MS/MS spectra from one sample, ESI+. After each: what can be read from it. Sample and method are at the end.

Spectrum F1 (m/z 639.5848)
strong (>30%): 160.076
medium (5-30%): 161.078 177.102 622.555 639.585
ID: Candidate ion formulas, none certain: C42H75N2O2+ (score 0.73, explains 75%). If C42H75N2O2+: main product ions: 622.555 C42H72NO2+, 177.102 C10H13N2O+, 160.076 C10H10NO+. Elutes at 613 s.

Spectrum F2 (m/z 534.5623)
strong (>30%): 534.562 [precursor]
medium (5-30%): 282.279 [C18H36NO+] 310.309 [C20H40NO+]
weak (<5%): 292.303 311.313 320.333 [C22H42N+] 381.799
ID: Best ion formula, uncertain: C36H72NO+. (p = 0.80). Elutes at 744 s.
Ranked candidates for C36H71NO [M+H]+: N-octadecyloctadec-9-enamide, CCCCCCCCC=CCCCCCCCC(=O)NCCCCCCCCCCCCCCCCCC: 0.22 | N,1-dihexadecylcyclopropane-1-carboxamide, CCCCCCCCCCCCCCCCNC(=O)C1(CCCCCCCCCCCCCCCC)CC1: 0.18 | N,N-dihexadecylbut-3-enamide, C=CCC(=O)N(CCCCCCCCCCCCCCCC)CCCCCCCCCCCCCCCC: 0.03 | other: 0.57

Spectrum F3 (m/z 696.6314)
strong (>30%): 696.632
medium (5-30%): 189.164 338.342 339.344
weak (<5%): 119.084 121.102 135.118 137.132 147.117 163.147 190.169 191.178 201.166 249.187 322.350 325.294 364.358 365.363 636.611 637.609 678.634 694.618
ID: Precursor loses C2H4O2 to 636.611. Low-mass fragments fit 163.147 C12H19+, 147.117 C11H15+, 121.102 C9H13+. Elutes at 692 s.

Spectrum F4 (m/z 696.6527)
strong (>30%): 262.253 [C18H32N+] 280.264 [C18H34NO+] 298.277 678.643 [C43H84NO4+] 679.644
medium (5-30%): 245.223 250.254 [C17H32N+] 263.241 281.269 299.277 316.284 [C18H38NO3+] 380.389 [C25H50NO+] 398.401 [C25H52NO2+] 437.343 573.490 575.496 599.505 600.506 660.631 [C43H82NO3+] 661.633 680.646 696.650 [precursor]
ID: C43H86NO5+; most likely C43H85NO5 as [M+H]+. No structure assigned. (p = 0.95). Elutes at 663 s.

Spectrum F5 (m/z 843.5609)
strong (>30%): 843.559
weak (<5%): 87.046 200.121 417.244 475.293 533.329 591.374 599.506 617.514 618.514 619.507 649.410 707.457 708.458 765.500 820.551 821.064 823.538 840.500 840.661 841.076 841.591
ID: Best ion formula, uncertain: C46H81N2NaO8P+. Another ion of the same compound would help confirm this. Elutes at 648 s.

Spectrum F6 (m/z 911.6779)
strong (>30%): 911.675 [precursor]
medium (5-30%): 317.209 [C18H30NaO3+] 633.454 [C41H61O5+]
weak (<5%): 121.101 [C9H13+] 261.220 318.211 335.262 595.475 [C39H63O4+] 596.471 611.470 [C39H63O5+] 612.474 617.465 [C43H62NaO+] 634.453 [C39H63NaO5+•] 635.459 909.587 910.089
ID: Best ion formula, uncertain: C57H92NaO7+. Elutes at 666 s.

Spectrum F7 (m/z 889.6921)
strong (>30%): 277.216 [C18H29O2+] 595.473 [C39H63O4+] 596.475 611.469 [C39H63O5+] 612.474 889.698 [precursor]
medium (5-30%): 87.045 109.100 121.102 135.114 149.132 [C11H17+] 187.149 [C14H19+] 200.119 205.158 [C14H21O+] 259.204 [C18H27O+] 261.222 [C18H29O+] 335.260 [C21H35O3+] 593.450 597.479 871.689 872.691 887.537
ID: Best ion formula, uncertain: C57H93O7+. Elutes at 666 s.

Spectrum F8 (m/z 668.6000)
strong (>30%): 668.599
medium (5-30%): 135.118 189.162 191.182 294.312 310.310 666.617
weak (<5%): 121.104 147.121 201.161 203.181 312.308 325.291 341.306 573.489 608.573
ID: Best ion formula, uncertain: C44H78NO3+. Elutes at 672 s.

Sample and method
Source given for the study: food metagenome
MS platform: maXis
Material: food
Method: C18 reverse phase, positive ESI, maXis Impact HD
Study: GFOP - Food - Plate1-26;28
